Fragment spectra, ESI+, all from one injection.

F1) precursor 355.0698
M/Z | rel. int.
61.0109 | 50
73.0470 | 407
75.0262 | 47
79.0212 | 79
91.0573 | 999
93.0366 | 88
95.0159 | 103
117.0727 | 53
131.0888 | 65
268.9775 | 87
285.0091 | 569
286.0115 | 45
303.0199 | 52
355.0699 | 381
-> Reads as siloxane background ion. Elutes at 8.3 min.

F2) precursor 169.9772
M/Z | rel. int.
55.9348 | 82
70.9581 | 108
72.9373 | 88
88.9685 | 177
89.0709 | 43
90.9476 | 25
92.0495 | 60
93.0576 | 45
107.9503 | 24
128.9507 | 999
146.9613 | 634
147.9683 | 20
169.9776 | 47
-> Reads as inorganic or metal-containing ion. Elutes at 8.3 min.

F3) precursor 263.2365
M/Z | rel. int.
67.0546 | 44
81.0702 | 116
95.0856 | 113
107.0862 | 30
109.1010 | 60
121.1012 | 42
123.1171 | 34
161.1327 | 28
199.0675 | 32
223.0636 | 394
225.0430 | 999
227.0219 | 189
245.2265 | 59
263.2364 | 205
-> Reads as siloxane background ion. Elutes at 8.3 min.

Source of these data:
Species: Mus musculus
Instrument: Q Exactive
Run details: material: stool; sleep: ad libitum; strain: C57BL/6N; treatment: MV; latitude and longitude as deposited: 42.06 N, 87.67 W; extract: methanol-water (1:1); method: C18 reverse phase, positive mode, Q Exactive; time: necropsy
Study: ONR Primary - Stool
Keywords: sleep, GNPS, ONR, Stool, Metabolomics
